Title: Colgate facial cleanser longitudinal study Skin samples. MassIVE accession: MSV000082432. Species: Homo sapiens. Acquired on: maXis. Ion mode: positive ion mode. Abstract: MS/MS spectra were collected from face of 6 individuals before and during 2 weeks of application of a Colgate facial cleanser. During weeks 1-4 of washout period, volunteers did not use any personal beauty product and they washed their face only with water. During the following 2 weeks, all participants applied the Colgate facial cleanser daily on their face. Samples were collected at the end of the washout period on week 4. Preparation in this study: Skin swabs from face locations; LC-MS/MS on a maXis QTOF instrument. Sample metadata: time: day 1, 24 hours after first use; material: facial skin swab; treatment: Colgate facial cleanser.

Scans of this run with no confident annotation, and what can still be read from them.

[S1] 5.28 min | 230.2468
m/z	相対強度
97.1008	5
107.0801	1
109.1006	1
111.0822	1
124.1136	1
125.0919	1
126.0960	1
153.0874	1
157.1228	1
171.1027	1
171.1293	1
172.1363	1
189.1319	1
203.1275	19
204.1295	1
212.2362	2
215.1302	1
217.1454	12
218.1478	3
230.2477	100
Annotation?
Ion formula probably C14H32NO+.

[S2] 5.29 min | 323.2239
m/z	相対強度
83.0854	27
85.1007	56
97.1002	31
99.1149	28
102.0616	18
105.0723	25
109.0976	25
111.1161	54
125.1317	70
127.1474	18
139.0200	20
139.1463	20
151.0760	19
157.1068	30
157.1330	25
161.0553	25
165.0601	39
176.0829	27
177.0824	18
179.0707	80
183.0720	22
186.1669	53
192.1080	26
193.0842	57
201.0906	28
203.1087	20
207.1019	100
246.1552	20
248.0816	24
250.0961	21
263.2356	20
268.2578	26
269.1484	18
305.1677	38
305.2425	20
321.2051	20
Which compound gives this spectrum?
Small ions: 127.1474 C9H19+, 125.1317 C9H17+, 111.1161 C8H15+, 97.1002 C7H13+, 85.1007 C6H13+, 83.0854 C6H11+.

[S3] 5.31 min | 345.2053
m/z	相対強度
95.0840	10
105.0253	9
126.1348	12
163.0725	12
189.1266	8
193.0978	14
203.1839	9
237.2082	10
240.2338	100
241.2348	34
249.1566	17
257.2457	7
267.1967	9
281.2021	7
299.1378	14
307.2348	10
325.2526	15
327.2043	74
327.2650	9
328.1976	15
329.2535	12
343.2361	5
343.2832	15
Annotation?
Ion formula probably C21H29O4+. This scan alone may not settle the call. Some main peaks are unassigned, so the spectrum may be mixed.

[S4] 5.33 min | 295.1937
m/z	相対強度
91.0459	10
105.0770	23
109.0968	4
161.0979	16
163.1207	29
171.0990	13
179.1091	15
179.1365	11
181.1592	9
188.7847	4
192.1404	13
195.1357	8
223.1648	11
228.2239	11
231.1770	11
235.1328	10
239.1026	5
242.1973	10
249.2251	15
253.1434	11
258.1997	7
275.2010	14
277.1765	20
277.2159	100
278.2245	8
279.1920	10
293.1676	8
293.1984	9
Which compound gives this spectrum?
Losses from the precursor: CH2O2 + H2O to 231.1770. Ion formula probably C14H31O4S+. This ion alone may not settle the call. Some main peaks are unassigned, so the spectrum may be mixed.

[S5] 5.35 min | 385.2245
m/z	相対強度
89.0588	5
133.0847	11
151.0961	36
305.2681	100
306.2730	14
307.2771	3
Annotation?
Losses from the precursor: SO3 to 305.2681. Tentatively 2-[2-(2-undecoxyethoxy)ethoxy]ethyl hydrogen sulfate, CCCCCCCCCCCOCCOCCOCCOS(=O)(=O)O or a related isomer (C17H36O7S, [M+H]+). Class: Organic sulfuric acids and derivatives. Confidence 0.62.
Chance of each structure for C17H36O7S [M+H]+: 2-[2-(2-undecoxyethoxy)ethoxy]ethyl hydrogen sulfate, CCCCCCCCCCCOCCOCCOCCOS(=O)(=O)O, p=0.62; something else, p=0.38

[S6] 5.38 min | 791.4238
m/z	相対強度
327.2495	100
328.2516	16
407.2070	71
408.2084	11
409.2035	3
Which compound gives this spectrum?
Ion formula probably C34H72NaO14S2+. Confidence 0.66.

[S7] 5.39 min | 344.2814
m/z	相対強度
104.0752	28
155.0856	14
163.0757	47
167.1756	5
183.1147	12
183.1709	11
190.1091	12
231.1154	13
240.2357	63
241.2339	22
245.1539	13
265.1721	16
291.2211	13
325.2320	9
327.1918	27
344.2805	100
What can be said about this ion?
Ion formula probably C19H38NO4+. This scan alone may not settle the call.

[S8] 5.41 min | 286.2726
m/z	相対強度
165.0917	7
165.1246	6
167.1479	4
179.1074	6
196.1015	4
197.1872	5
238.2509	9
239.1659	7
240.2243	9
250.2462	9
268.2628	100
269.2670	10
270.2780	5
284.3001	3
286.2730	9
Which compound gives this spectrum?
Losses from the precursor: H2O to 268.2628. Ion C17H36NO2+, likely [M+H]+ of C17H35NO2; structure open. This scan alone may not settle the call. Confidence 0.89.

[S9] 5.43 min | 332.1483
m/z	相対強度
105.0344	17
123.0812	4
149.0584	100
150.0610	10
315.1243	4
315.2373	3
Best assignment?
Ion C18H22NO5+, likely [M+NH4]+ of C18H18O5; structure open. This scan alone may not settle the call. Confidence 0.71.
Chance of each structure for C18H18O5 [M+NH4]+: Diethylene glycol dibenzoate, O=C(OCCOCCOC(=O)c1ccccc1)c1ccccc1, p=0.32; something else, p=0.68

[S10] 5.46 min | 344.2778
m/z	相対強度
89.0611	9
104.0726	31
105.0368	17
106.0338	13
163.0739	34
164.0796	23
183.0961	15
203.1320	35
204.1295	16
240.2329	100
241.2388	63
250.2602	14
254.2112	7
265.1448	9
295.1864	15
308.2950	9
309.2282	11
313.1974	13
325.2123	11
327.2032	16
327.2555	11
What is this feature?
Ion formula probably C19H38NO4+.

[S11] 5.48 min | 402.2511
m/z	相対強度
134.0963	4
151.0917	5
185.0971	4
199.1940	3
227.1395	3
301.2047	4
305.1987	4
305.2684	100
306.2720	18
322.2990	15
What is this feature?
Fragments: 305.2684 C17H37O4+, 185.0971 C13H13O+. Ion C17H40NO7S+, likely [M+NH4]+ of C17H36O7S; structure open. Class: Organic sulfuric acids and derivatives. Confidence 0.83.
Chance of each structure for C17H36O7S [M+NH4]+: 2-[2-(2-undecoxyethoxy)ethoxy]ethyl hydrogen sulfate, CCCCCCCCCCCOCCOCCOCCOS(=O)(=O)O, p=0.47; something else, p=0.53

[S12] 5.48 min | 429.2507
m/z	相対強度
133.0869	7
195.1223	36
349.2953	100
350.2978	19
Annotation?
Losses from the precursor: SO3 to 349.2953. Tentatively CCCCCCCCCCCOCCOCCOCCOCCOS(=O)(=O)O or a related isomer (C19H40O8S, [M+H]+). Class: Organic sulfuric acids and derivatives. Confidence 0.54.
Chance of each structure for C19H40O8S [M+H]+: CCCCCCCCCCCOCCOCCOCCOCCOS(=O)(=O)O, p=0.54; something else, p=0.46

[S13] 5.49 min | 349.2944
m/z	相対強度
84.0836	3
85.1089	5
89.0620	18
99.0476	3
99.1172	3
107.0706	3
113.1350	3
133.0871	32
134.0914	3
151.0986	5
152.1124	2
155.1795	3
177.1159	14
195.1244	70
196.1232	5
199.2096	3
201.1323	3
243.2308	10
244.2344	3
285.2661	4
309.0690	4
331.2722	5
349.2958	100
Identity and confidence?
The ion is C19H41O5+. This scan alone may not settle the call.

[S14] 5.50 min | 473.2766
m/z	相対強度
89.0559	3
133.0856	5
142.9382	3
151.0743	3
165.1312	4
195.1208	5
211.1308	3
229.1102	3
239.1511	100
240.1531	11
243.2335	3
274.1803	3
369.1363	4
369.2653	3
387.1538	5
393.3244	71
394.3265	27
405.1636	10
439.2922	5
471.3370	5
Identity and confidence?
Ion formula probably C21H45O9S+. This scan alone may not settle the call.

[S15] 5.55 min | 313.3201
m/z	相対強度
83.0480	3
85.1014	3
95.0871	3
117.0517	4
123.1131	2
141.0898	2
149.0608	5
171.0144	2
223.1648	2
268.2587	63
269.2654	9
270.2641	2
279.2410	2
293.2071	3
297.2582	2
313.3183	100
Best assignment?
Ion formula probably C19H41N2O+. This scan alone may not settle the call.

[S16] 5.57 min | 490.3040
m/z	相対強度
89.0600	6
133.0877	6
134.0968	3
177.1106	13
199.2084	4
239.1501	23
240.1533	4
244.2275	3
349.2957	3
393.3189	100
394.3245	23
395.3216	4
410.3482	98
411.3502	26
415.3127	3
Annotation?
Losses from the precursor: SO3 to 410.3482. Ion C21H48NO9S+, likely [M+NH4]+ of C21H44O9S; structure open.
